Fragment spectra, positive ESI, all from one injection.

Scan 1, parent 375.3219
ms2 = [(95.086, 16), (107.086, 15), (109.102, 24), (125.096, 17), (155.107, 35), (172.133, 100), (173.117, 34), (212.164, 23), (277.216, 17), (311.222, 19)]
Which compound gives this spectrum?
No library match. No formula scored well. Low-mass fragments fit 173.117 C9H17O3+, 172.133 C9H18NO2+, 125.096 C8H13O+, 109.102 C8H13+, 107.086 C8H11+, 95.086 C7H11+. Observed at 212 s.

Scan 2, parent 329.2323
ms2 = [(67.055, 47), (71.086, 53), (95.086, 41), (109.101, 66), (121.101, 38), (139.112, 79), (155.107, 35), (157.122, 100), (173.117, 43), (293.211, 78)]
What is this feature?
Likely formula C18H32O5 ([M+H]+, ion C18H33O5+). Confidence 0.82. Observed at 246 s.
Fragment ions: 67.055 C5H7+ | 71.086 C5H11+ | 95.086 C7H11+ | 109.101 C8H13+ | 121.101 C9H13+ | 139.112 C9H15O+ | 155.107 C9H15O2+ | 157.122 C9H17O2+ | 173.117 C9H17O3+ | 293.211 C18H29O3+

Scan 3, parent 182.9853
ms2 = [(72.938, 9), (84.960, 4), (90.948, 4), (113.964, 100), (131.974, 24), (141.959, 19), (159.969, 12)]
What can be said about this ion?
Likely inorganic or metal-containing ion. Confidence 0.80. Observed at 240 s.

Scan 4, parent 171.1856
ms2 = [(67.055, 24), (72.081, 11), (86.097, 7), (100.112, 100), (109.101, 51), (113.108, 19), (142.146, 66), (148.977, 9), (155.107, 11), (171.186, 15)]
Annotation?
Likely formula C10H22N2 ([M+H]+, ion C10H23N2+). Confidence 0.85. Observed at 236 s.
Fragment ions: 67.055 C5H7+ | 72.081 C4H10N+ | 86.097 C5H12N+ | 100.112 C6H14N+ | 113.108 C6H13N2+ | 171.186 precursor

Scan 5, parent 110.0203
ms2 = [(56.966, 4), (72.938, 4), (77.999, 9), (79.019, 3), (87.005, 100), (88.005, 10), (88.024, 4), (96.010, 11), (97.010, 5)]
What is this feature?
Likely magnesium adduct ion: MgC2H4N3O+. This scan alone may not settle the call. Confidence 0.89. Observed at 221 s.

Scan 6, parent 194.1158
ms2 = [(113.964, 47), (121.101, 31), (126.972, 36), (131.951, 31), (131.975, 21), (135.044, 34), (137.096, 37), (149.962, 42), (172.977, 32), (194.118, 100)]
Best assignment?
Likely inorganic or metal-containing ion. This scan alone may not settle the call. Confidence 0.78. Observed at 214 s.

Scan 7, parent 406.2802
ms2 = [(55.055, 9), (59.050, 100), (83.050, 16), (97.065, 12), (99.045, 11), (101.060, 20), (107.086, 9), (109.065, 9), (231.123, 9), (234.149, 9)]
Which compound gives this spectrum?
Likely formula C20H36O7 ([M+NH4]+, ion C20H40NO7+). This scan alone may not settle the call. Confidence 0.75. Observed at 204 s.
Fragment ions: 55.055 C4H7+ | 59.050 C3H7O+ | 83.050 C5H7O+ | 97.065 C6H9O+ | 99.045 C5H7O2+ | 101.060 C5H9O2+ | 107.086 C8H11+ | 109.065 C7H9O+ | 231.123 C11H19O5+

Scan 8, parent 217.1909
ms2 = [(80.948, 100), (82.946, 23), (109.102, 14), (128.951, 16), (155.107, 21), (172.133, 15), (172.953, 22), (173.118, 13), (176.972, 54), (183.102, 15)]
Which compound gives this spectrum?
Best ion formula, uncertain: C11H25N2O2+. Another ion of the same compound would help confirm this. Much of the strong signal is not assigned to this ion. Observed at 208 s.

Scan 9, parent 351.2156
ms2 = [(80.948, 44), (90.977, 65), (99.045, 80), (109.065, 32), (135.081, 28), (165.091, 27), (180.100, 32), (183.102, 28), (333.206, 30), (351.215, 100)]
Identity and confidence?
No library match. No formula scored well. Mass differences fit H2O to 333.206. Low-mass fragments fit 135.081 C9H11O+, 109.065 C7H9O+, 99.045 C5H7O2+. Observed at 227 s.

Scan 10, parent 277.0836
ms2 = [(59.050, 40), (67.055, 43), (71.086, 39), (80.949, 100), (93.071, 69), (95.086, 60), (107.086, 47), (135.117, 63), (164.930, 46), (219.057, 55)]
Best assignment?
Best ion formula, uncertain: C13H18KO4+. Another ion of the same compound would help confirm this. Confidence 0.65. Observed at 230 s.
Fragment ions: 59.050 C3H7O+ | 67.055 C5H7+ | 71.086 C5H11+ | 93.071 C7H9+ | 95.086 C7H11+ | 107.086 C8H11+ | 135.117 C10H15+

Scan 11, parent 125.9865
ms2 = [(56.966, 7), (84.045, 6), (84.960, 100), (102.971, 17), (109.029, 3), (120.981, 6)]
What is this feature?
Likely calcium adduct ion: CaC3H4NO2+. Confidence 0.65. Observed at 223 s.

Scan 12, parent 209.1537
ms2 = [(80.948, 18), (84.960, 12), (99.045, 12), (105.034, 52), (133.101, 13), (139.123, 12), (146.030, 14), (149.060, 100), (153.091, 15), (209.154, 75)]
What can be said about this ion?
Best ion formula, uncertain: C13H21O2+. Observed at 225 s.

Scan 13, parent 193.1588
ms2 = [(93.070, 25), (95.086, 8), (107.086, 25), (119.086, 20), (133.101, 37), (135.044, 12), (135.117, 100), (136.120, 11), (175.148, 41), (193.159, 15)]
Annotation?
Likely formula C13H20O ([M+H]+, ion C13H21O+). Confidence 0.79. Observed at 220 s.
Fragment ions: 93.070 C7H9+ | 95.086 C7H11+ | 107.086 C8H11+ | 119.086 C9H11+ | 133.101 C10H13+ | 135.117 C10H15+ | 175.148 C13H19+ | 193.159 precursor
Chance of each structure for C13H20O [M+H]+: Ionone, CC(=O)C=CC1C(C)=CCCC1(C)C (0.10) | 1-(3-methyl-6-prop-1-en-2-ylcyclohex-2-en-1-yl)propan-2-one, C=C(C)C1CCC(C)=CC1CC(C)=O (0.05) | pseudoionone, CC(=O)C=CC=C(C)CCC=C(C)C (0.04) | something else (0.81)

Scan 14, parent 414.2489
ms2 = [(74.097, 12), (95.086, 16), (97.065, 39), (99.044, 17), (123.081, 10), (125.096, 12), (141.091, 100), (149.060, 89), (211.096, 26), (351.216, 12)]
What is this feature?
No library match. No formula scored well. Low-mass fragments fit 141.091 C8H13O2+, 125.096 C8H13O+, 123.081 C8H11O+, 99.044 C5H7O2+, 97.065 C6H9O+, 95.086 C7H11+, 74.097 C4H12N+. Observed at 220 s.

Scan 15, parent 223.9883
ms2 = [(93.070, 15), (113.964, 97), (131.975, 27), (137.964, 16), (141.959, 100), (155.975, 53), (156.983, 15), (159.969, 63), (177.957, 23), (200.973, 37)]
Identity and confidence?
Likely inorganic or metal-containing ion. Confidence 0.80. Observed at 239 s.

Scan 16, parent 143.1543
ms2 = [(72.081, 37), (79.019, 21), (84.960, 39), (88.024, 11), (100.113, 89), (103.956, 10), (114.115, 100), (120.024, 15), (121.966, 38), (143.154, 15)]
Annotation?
Likely formula C8H18N2 ([M+H]+, ion C8H19N2+). Confidence 0.73. Observed at 232 s.
Fragment ions: 72.081 C4H10N+ | 100.113 C6H14N+ | 143.154 precursor

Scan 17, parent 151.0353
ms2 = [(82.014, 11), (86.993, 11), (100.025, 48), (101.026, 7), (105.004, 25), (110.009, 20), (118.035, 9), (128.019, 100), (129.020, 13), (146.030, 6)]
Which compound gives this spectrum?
Likely magnesium adduct ion: MgC5H7N2O2+. Confidence 0.79. Observed at 213 s.

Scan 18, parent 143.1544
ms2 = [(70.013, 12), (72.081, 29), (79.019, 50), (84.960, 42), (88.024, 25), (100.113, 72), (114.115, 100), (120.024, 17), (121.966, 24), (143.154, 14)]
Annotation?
Likely formula C8H18N2 ([M+H]+, ion C8H19N2+). Confidence 0.81. Observed at 211 s.
Fragment ions: 72.081 C4H10N+ | 100.113 C6H14N+ | 143.154 precursor

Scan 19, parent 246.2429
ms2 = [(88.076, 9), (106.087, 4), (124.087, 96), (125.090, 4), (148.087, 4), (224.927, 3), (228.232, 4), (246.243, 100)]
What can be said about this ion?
Ion formula C14H32NO2+; adduct and structure open. Observed at 225 s.

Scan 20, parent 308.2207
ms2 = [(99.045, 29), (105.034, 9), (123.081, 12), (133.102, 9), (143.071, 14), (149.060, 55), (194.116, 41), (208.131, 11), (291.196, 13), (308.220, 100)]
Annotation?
Best ion formula, uncertain: C16H31NNaO3+. This scan alone may not settle the call. Confidence 0.77. Observed at 242 s.
Fragment ions: 99.045 C5H7O2+ | 105.034 C7H5O+ | 123.081 C8H11O+ | 133.102 C10H13+ | 143.071 C7H11O3+ | 194.116 C9H17NNaO2+ | 208.131 C10H19NNaO2+ | 308.220 precursor
Chance of each structure for C16H31NO3 [M+Na]+: Gly-C14:0, CCCCCCCCCCCCCC(=O)NCC(=O)O (0.17) | something else (0.83)

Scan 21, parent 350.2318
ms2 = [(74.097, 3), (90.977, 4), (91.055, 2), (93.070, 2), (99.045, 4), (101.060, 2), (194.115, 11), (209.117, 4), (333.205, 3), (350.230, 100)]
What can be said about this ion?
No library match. No formula scored well. Low-mass fragments fit 101.060 C5H9O2+, 99.045 C5H7O2+, 93.070 C7H9+, 91.055 C7H7+, 74.097 C4H12N+. Observed at 223 s.

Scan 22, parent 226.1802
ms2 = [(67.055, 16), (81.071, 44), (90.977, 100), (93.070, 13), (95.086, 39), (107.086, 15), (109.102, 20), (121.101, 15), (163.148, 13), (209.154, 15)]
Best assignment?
Best ion formula, uncertain: C13H24NO2+. Confidence 0.88. Observed at 236 s.
Fragment ions: 67.055 C5H7+ | 81.071 C6H9+ | 93.070 C7H9+ | 95.086 C7H11+ | 107.086 C8H11+ | 109.102 C8H13+ | 121.101 C9H13+ | 163.148 C12H19+ | 209.154 C13H21O2+

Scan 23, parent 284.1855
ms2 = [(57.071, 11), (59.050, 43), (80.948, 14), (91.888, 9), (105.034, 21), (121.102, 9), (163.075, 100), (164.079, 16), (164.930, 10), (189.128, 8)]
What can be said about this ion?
Best ion formula, uncertain: C15H26NO4+. Much of the strong signal is not assigned to this ion. Observed at 235 s.

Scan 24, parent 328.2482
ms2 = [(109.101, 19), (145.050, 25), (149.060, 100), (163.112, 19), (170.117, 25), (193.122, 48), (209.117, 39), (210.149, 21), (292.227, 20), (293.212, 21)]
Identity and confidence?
Best ion formula, uncertain: C18H34NO4+. Confidence 0.78. Observed at 222 s.
Fragment ions: 109.101 C8H13+ | 145.050 C6H9O4+ | 149.060 C9H9O2+ | 163.112 C11H15O+ | 170.117 C9H16NO2+ | 210.149 C12H20NO2+ | 292.227 C18H30NO2+ | 293.212 C18H29O3+

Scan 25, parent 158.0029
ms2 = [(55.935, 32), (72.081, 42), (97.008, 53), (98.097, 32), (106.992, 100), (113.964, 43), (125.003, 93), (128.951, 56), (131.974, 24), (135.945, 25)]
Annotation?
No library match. No formula scored well. Observed at 241 s.

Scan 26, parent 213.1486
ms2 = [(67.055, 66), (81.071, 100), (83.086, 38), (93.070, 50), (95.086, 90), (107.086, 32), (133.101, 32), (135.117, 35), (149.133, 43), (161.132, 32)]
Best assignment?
Likely formula C12H20O3 ([M+H]+, ion C12H21O3+). Confidence 0.81. Observed at 232 s.
Fragment ions: 67.055 C5H7+ | 81.071 C6H9+ | 83.086 C6H11+ | 93.070 C7H9+ | 95.086 C7H11+ | 107.086 C8H11+ | 133.101 C10H13+ | 135.117 C10H15+ | 149.133 C11H17+

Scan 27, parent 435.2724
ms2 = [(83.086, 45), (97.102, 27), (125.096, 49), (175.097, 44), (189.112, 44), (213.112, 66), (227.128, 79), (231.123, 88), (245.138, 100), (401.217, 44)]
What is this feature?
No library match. No formula scored well. Low-mass fragments fit 125.096 C8H13O+, 97.102 C7H13+, 83.086 C6H11+. Observed at 228 s.

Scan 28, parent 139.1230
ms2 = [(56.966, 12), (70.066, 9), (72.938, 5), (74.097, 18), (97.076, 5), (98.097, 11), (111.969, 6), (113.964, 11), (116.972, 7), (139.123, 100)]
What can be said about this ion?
Best ion formula, uncertain: C8H15N2+. This spectrum alone may not be enough to confirm it. Observed at 234 s.

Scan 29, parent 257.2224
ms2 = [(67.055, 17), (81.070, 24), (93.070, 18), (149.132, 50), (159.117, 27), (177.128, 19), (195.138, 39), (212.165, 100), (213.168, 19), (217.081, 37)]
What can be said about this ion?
Best ion formula, uncertain: C14H29N2O2+. This scan alone may not settle the call. Confidence 0.77. Observed at 217 s.
Fragment ions: 67.055 C5H7+ | 81.070 C6H9+ | 93.070 C7H9+ | 149.132 C11H17+ | 212.165 C12H22NO2+

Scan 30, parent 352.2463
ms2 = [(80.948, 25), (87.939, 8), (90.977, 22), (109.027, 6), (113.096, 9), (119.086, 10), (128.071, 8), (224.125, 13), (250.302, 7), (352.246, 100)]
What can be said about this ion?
Best ion formula, uncertain: C18H35NNaO4+. Another ion of the same compound would help confirm this. Observed at 242 s.

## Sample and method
Sample origin: Homo sapiens
Mass spectrometer: Q Exactive
Study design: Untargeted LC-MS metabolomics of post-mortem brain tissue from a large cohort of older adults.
This injection: material: brain tissue
Project: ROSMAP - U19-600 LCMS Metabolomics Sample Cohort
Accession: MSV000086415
